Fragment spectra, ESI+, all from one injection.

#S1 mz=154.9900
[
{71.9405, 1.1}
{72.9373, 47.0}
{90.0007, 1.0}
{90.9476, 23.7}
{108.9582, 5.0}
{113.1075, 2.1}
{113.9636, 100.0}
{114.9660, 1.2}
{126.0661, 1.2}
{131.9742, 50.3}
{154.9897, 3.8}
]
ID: Reads as inorganic or metal-containing ion. Observed at 4.5 min.

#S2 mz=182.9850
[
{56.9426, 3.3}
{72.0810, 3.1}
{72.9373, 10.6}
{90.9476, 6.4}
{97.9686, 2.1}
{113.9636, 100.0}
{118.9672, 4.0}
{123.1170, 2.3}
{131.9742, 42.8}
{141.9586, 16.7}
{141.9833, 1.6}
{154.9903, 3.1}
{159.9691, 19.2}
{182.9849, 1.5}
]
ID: Reads as inorganic or metal-containing ion. Observed at 4.6 min.

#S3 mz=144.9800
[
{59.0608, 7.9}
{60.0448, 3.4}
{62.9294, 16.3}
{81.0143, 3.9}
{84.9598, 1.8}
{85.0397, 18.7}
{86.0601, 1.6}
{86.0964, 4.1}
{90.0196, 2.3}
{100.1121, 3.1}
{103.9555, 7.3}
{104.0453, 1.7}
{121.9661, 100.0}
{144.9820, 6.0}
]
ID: Formula: undetermined. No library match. Observed at 4.6 min.

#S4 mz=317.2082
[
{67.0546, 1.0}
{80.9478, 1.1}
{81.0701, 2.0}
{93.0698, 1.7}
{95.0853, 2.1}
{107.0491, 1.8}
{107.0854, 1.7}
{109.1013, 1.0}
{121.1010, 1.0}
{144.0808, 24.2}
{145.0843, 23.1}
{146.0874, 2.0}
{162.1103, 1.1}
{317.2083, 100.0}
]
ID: The ion is C18H30NaO3+. This ion alone may not settle the call. Observed at 4.5 min.

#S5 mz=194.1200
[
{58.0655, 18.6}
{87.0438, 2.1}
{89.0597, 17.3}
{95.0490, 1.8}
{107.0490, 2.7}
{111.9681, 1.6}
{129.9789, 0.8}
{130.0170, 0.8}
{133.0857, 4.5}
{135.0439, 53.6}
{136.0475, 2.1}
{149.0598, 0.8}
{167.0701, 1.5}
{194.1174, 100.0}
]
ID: Ion C11H16NO2+, likely [M+H]+ of C11H15NO2; structure open. Observed at 4.5 min.
Ranked candidates for C11H15NO2 [M+H]+: Butyl 4-aminobenzoate, CCCCOC(=O)c1ccc(N)cc1, p=0.20; pentyl pyridine-4-carboxylate, CCCCCOC(=O)c1ccncc1, p=0.04; other, p=0.76
Peaks: m/z 194.1174 C11H16NO2+ precursor; m/z 135.0439 C8H7O2+ loss of C3H9N; m/z 107.0490 C7H7O+ loss of C4H9NO; m/z 58.0655 C3H8N+

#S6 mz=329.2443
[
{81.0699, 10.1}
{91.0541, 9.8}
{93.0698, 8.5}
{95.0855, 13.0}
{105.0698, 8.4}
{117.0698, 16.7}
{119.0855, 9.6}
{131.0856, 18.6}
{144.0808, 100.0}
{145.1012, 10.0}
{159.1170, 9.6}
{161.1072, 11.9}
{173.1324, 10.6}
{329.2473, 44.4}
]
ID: Tentative composition C20H34NaO2+. This spectrum alone may not be enough to confirm it. Observed at 4.6 min.

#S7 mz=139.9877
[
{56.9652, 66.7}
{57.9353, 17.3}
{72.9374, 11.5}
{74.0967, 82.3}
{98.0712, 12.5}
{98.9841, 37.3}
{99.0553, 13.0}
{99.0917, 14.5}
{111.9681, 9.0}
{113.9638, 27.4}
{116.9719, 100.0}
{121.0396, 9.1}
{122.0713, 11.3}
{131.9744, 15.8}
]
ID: Reads as inorganic or metal-containing ion. Observed at 4.5 min.

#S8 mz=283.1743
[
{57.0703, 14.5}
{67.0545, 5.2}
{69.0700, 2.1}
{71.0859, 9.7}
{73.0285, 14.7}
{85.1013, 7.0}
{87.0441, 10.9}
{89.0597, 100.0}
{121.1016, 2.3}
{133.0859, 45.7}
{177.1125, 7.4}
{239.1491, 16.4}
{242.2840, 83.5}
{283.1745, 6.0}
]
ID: Likely Hexaethylene glycol, OCCOCCOCCOCCOCCOCCO (C12H26O7, [M+H]+). Class: Organooxygen compounds. Observed at 4.5 min.
Ranked candidates for C12H26O7 [M+H]+: Hexaethylene glycol, OCCOCCOCCOCCOCCOCCO, p=0.87; other, p=0.13
Peaks: m/z 283.1745 C12H27O7+ precursor; m/z 239.1491 C10H23O6+ loss of C2H4O; m/z 177.1125 C8H17O4+ from *CCOCCOCCOCCO; m/z 133.0859 C6H13O3+ from *CCOCCOCCO; m/z 89.0597 C4H9O2+ from *CCOCCO; m/z 87.0441 C4H7O2+; m/z 85.1013 C6H13+; m/z 73.0285 C3H5O2+; m/z 71.0859 C5H11+; m/z 67.0545 C5H7+; m/z 57.0703 C4H9+

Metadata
Source given for the study: environmental samples
Instrument: Q Exactive
Preparation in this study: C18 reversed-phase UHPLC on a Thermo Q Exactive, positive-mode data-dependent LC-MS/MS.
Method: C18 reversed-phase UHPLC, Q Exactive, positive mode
Data set: EMP 500 Metabolomics
MassIVE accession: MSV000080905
